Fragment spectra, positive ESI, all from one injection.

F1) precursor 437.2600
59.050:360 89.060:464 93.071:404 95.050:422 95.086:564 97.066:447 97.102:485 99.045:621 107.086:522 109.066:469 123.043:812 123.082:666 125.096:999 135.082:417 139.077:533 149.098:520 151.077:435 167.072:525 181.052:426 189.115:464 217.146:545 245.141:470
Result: Low-mass fragments fit 123.082 C8H11O+, 109.066 C7H9O+, 107.086 C8H11+, 97.102 C7H13+, 95.086 C7H11+, 93.071 C7H9+, 89.060 C4H9O2+, 59.050 C3H7O+. Commonly read as 89.060 (polyethylene glycol unit), though other structures fit. No confident formula. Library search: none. RT = 3.1 min

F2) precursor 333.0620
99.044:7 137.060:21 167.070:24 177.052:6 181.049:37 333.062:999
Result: Likely Sulfadimethoxine, COc1cc(NS(=O)(=O)c2ccc(N)cc2)nc(OC)n1 (C12H14N4O4S, [M+Na]+). Class: Benzene and substituted derivatives. This ion alone may not settle the call. Confidence 0.74. RT = 3.0 min.
Peaks:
- m/z 99.044 C5H7O2+
- m/z 137.060 C8H9O2+
- m/z 167.070 C9H11O3+
- m/z 177.052 C8H10NaO3+
- m/z 333.062 C12H14N4NaO4S+ (precursor)

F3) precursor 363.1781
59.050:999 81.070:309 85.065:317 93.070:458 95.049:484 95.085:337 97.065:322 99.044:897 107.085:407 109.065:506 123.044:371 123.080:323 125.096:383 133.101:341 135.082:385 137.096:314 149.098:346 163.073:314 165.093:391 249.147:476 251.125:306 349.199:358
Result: Tentative composition C18H28NaO6+. This ion alone may not settle the call. Confidence 0.89. RT = 3.1 min.
Peaks:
- m/z 59.050 C3H7O+
- m/z 81.070 C6H9+
- m/z 85.065 C5H9O+
- m/z 93.070 C7H9+
- m/z 95.049 C6H7O+
- m/z 95.085 C7H11+
- m/z 97.065 C6H9O+
- m/z 99.044 C5H7O2+
- m/z 107.085 C8H11+
- m/z 109.065 C7H9O+
- m/z 123.044 C7H7O2+
- m/z 123.080 C8H11O+
- m/z 133.101 C10H13+
- m/z 137.096 C9H13O+
- m/z 163.073 C8H12NaO2+
- m/z 251.125 C12H20NaO4+

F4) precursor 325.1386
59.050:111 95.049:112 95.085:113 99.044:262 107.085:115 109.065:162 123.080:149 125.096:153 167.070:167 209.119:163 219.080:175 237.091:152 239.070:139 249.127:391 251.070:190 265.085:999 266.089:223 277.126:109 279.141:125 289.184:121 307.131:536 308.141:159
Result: Tentative composition C15H21N2O6+. This ion alone may not settle the call. RT = 3.1 min

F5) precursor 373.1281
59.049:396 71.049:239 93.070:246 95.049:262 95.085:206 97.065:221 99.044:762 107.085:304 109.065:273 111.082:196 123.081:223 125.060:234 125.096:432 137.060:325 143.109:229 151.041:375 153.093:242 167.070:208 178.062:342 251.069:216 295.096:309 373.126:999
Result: Tentative composition C20H21O7+. A better scan would help confirm this. Confidence 0.69. RT = 3.1 min.
Peaks:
- m/z 59.049 C3H7O+
- m/z 71.049 C4H7O+
- m/z 93.070 C7H9+
- m/z 95.049 C6H7O+
- m/z 95.085 C7H11+
- m/z 97.065 C6H9O+
- m/z 99.044 C5H7O2+
- m/z 107.085 C8H11+
- m/z 109.065 C7H9O+
- m/z 111.082 C7H11O+
- m/z 123.081 C8H11O+
- m/z 125.060 C7H9O2+
- m/z 137.060 C8H9O2+
- m/z 167.070 C9H11O3+
- m/z 251.069 C16H11O3+
- m/z 295.096 C18H15O4+
- m/z 373.126 C20H21O7+ (precursor)

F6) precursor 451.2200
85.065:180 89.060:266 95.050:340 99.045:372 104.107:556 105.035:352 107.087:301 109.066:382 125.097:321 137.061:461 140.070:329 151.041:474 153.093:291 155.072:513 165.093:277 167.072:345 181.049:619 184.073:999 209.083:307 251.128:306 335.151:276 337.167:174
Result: Low-mass fragments fit 107.087 C8H11+, 104.107 C5H14NO+, 89.060 C4H9O2+. Commonly read as 104.107 (choline), 89.060 (polyethylene glycol unit), though other structures fit. No confident formula. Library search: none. RT = 3.0 min

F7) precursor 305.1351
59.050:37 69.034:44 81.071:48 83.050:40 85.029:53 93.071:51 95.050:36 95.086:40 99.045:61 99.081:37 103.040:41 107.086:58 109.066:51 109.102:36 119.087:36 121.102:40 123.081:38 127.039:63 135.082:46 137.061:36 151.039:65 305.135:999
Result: Ion C15H22NaO5+, likely [M+Na]+ of C15H22O5; structure open. A better scan would help confirm this. Confidence 0.88. RT = 3.0 min.
Peaks:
- m/z 59.050 C3H7O+
- m/z 69.034 C4H5O+
- m/z 81.071 C6H9+
- m/z 83.050 C5H7O+
- m/z 85.029 C4H5O2+
- m/z 93.071 C7H9+
- m/z 95.050 C6H7O+
- m/z 95.086 C7H11+
- m/z 99.045 C5H7O2+
- m/z 99.081 C6H11O+
- m/z 103.040 C4H7O3+
- m/z 107.086 C8H11+
- m/z 109.066 C7H9O+
- m/z 109.102 C8H13+
- m/z 119.087 C9H11+
- m/z 121.102 C9H13+
- m/z 123.081 C8H11O+
- m/z 127.039 C6H7O3+
- m/z 135.082 C9H11O+
- m/z 137.061 C8H9O2+
- m/z 151.039 C8H7O3+
- m/z 305.135 C15H22NaO5+ (precursor)

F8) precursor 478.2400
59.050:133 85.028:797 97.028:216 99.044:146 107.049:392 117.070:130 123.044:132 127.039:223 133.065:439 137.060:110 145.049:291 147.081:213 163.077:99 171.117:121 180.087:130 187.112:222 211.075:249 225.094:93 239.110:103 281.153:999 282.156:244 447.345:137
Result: Tentatively Aceroside I, OCC1OC(Oc2ccc3cc2Oc2ccc(cc2)CCC(O)CCCC3)C(O)C(O)C1O or a related isomer (C25H32O8, [M+NH4]+). Confidence 0.52. RT = 3.0 min.
Peaks:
- m/z 59.050 C3H7O+
- m/z 85.028 C4H5O2+
- m/z 97.028 C5H5O2+
- m/z 99.044 C5H7O2+
- m/z 107.049 C7H7O+
- m/z 117.070 C9H9+
- m/z 123.044 C7H7O2+
- m/z 127.039 C6H7O3+
- m/z 133.065 C9H9O+
- m/z 137.060 C8H9O2+
- m/z 145.049 C6H9O4+
- m/z 147.081 C10H11O+
- m/z 171.117 C13H15+
- m/z 180.087 C6H14NO5+
- m/z 187.112 C13H15O+
- m/z 211.075 C14H11O2+
- m/z 281.153 C19H21O2+
Chance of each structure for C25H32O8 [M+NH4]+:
- Aceroside I, OCC1OC(Oc2ccc3cc2Oc2ccc(cc2)CCC(O)CCCC3)C(O)C(O)C1O (20%)
- Aceroside B1, OCC1OC(Oc2ccc3cc2Oc2ccc(cc2)CCCCC(O)CC3)C(O)C(O)C1O (10%)
- OCC1OC(Oc2cc3ccc2Oc2ccc(cc2)CCC(O)CCCC3)C(O)C(O)C1O (3%)
- other (67%)

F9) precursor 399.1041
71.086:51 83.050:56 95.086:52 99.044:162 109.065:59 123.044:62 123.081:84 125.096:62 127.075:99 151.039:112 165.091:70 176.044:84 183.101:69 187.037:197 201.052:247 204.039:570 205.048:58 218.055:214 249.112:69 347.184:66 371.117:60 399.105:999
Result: Tentative composition C19H20NaO8+. Confidence 0.74. RT = 3.0 min.
Peaks:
- m/z 71.086 C5H11+
- m/z 83.050 C5H7O+
- m/z 95.086 C7H11+
- m/z 99.044 C5H7O2+
- m/z 109.065 C7H9O+
- m/z 123.044 C7H7O2+
- m/z 123.081 C8H11O+
- m/z 127.075 C7H11O2+
- m/z 151.039 C8H7O3+
- m/z 165.091 C10H13O2+
- m/z 183.101 C10H15O3+
- m/z 187.037 C9H8NaO3+
- m/z 201.052 C10H10NaO3+
- m/z 399.105 C19H20NaO8+ (precursor)

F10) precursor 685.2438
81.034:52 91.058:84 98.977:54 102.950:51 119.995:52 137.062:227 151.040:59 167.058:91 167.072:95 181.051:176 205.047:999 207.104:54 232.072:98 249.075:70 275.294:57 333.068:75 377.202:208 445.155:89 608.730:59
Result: No confident formula. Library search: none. RT = 3.0 min

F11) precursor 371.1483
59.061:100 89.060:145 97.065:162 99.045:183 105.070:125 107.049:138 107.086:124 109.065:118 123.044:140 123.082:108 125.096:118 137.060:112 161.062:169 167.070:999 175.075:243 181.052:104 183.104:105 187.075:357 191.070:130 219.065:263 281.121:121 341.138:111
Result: Tentative composition C21H23O6+. A better scan would help confirm this. Confidence 0.86. RT = 2.9 min.
Peaks:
- m/z 97.065 C6H9O+
- m/z 99.045 C5H7O2+
- m/z 105.070 C8H9+
- m/z 107.049 C7H7O+
- m/z 107.086 C8H11+
- m/z 109.065 C7H9O+
- m/z 123.044 C7H7O2+
- m/z 123.082 C8H11O+
- m/z 137.060 C8H9O2+
- m/z 167.070 C9H11O3+
- m/z 175.075 C11H11O2+
- m/z 187.075 C12H11O2+
- m/z 191.070 C11H11O3+
- m/z 219.065 C12H11O4+
- m/z 341.138 C20H21O5+
Chance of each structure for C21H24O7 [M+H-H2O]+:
- Simulanol, COc1cc(C2Oc3c(OC)cc(C=CCO)cc3C2CO)cc(OC)c1O (16%)
- other (84%)

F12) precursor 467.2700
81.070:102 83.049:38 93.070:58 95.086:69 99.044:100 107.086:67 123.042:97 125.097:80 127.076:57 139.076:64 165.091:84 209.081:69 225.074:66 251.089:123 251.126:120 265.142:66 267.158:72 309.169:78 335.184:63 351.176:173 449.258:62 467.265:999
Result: Neutral losses: H2O to 449.258. Low-mass fragments fit 107.086 C8H11+, 95.086 C7H11+, 93.070 C7H9+, 81.070 C6H9+. No confident formula. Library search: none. RT = 3.1 min

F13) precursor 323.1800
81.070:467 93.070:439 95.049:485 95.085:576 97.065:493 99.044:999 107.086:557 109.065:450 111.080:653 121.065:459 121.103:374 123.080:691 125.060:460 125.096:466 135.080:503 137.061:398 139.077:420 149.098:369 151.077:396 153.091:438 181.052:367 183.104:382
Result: Low-mass fragments fit 121.103 C9H13+, 107.086 C8H11+, 81.070 C6H9+. No confident formula. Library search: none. RT = 3.0 min

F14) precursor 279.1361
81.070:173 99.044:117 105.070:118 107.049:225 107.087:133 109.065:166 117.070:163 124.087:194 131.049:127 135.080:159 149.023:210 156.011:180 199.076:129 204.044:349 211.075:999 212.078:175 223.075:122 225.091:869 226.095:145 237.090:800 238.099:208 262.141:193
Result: Neutral losses: C3H6 to 237.090, C4H8 to 223.075, C5H8 to 211.075. Low-mass fragments fit 117.070 C9H9+, 107.087 C8H11+, 105.070 C8H9+, 81.070 C6H9+. Ranked ion formulas (unconfirmed): C19H19O2+ 0.24; C11H23N2O4S+ 0.15. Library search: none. RT = 3.0 min

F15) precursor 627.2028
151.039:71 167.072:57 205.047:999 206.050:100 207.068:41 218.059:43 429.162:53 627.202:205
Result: Ion C30H36NaO13+, likely [M+Na]+ of C30H36O13; structure open. This ion alone may not settle the call. Confidence 0.83. RT = 3.0 min.
Peaks:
- m/z 151.039 C8H7O3+
- m/z 205.047 C9H10NaO4+
- m/z 429.162 C16H29O13+
- m/z 627.202 C30H36NaO13+ (precursor)

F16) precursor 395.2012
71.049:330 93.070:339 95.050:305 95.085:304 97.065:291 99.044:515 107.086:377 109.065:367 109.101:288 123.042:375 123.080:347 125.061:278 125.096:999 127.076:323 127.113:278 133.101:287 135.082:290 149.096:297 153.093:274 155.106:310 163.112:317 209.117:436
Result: Low-mass fragments fit 133.101 C10H13+, 127.113 C8H15O+, 125.061 C7H9O2+, 109.101 C8H13+, 107.086 C8H11+, 93.070 C7H9+. No confident formula. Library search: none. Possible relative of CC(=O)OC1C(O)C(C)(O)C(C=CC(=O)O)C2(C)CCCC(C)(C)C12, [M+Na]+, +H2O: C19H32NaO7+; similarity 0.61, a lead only. RT = 3.1 min

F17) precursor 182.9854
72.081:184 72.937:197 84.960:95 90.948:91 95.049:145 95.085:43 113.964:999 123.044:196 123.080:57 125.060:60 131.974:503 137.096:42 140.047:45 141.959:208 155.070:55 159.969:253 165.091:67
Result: Likely inorganic or metal-containing ion. Confidence 0.80. RT = 3.1 min

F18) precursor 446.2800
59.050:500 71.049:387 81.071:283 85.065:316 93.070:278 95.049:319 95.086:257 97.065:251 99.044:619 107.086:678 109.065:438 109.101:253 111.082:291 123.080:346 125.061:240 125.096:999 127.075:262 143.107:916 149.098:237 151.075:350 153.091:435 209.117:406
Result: Low-mass fragments fit 125.061 C7H9O2+, 111.082 C7H11O+, 107.086 C8H11+, 95.086 C7H11+, 93.070 C7H9+, 81.071 C6H9+, 59.050 C3H7O+. Ranked ion formulas (unconfirmed): C28H36N3O2+ 0.20. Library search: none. RT = 3.1 min

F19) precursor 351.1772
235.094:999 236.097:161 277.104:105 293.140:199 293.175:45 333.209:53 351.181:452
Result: Ion C17H28NaO6+, likely [M+Na]+ of C17H28O6; structure open. Confidence 0.88. RT = 2.9 min.
Peaks:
- m/z 235.094 C11H16NaO4+
- m/z 277.104 C13H18NaO5+
- m/z 293.175 C17H25O4+
- m/z 351.181 C17H28NaO6+ (precursor)

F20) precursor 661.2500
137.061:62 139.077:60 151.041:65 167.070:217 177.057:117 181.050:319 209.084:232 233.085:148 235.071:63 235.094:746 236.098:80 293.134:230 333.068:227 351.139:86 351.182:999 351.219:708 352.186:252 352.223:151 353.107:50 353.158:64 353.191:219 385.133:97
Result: Ion C33H41O14+, likely [M+H]+ of C33H40O14; structure open. A better scan would help confirm this. Confidence 0.88. RT = 3.0 min.
Peaks:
- m/z 137.061 C8H9O2+
- m/z 139.077 C8H11O2+
- m/z 167.070 C9H11O3+
- m/z 181.050 C9H9O4+
- m/z 293.134 C23H17+
- m/z 351.139 C25H19O2+
- m/z 351.182 C19H27O6+
- m/z 351.219 C20H31O5+
- m/z 353.107 C13H21O11+
- m/z 353.158 C18H25O7+
- m/z 353.191 C26H25O+
- m/z 385.133 C14H25O12+

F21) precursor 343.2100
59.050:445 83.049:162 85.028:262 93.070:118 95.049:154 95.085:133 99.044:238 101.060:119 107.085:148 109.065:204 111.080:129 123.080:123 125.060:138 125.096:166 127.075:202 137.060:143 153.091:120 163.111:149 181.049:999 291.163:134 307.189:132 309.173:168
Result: Ion C18H31O6+, likely [M+H]+ of C18H30O6; structure open. Confidence 0.79. RT = 3.0 min.
Peaks:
- m/z 59.050 C3H7O+
- m/z 83.049 C5H7O+
- m/z 85.028 C4H5O2+
- m/z 93.070 C7H9+
- m/z 95.049 C6H7O+
- m/z 95.085 C7H11+
- m/z 99.044 C5H7O2+
- m/z 101.060 C5H9O2+
- m/z 107.085 C8H11+
- m/z 109.065 C7H9O+
- m/z 111.080 C7H11O+
- m/z 123.080 C8H11O+
- m/z 125.060 C7H9O2+
- m/z 127.075 C7H11O2+
- m/z 137.060 C8H9O2+
- m/z 153.091 C9H13O2+
- m/z 163.111 C11H15O+
- m/z 181.049 C9H9O4+
- m/z 307.189 C18H27O4+

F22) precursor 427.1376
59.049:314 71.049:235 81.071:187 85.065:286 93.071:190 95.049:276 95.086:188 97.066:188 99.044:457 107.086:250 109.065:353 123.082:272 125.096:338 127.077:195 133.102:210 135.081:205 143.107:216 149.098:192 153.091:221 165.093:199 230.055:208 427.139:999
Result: Ion C21H24NaO8+, likely [M+Na]+ of C21H24O8; structure open. A better scan would help confirm this. Confidence 0.71. RT = 3.1 min.
Peaks:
- m/z 59.049 C3H7O+
- m/z 71.049 C4H7O+
- m/z 81.071 C6H9+
- m/z 85.065 C5H9O+
- m/z 93.071 C7H9+
- m/z 95.049 C6H7O+
- m/z 95.086 C7H11+
- m/z 97.066 C6H9O+
- m/z 99.044 C5H7O2+
- m/z 107.086 C8H11+
- m/z 109.065 C7H9O+
- m/z 127.077 C7H11O2+
- m/z 133.102 C10H13+
- m/z 135.081 C9H11O+
- m/z 143.107 C8H15O2+
- m/z 153.091 C9H13O2+
- m/z 427.139 C21H24NaO8+ (precursor)

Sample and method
Species: Homo sapiens
MS platform: Q Exactive
Preparation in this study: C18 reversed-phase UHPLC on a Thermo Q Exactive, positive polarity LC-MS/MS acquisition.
Method: C18 RP-UHPLC, positive mode, Q Exactive
Material: feces
Title: ONR HumanStudy
MassIVE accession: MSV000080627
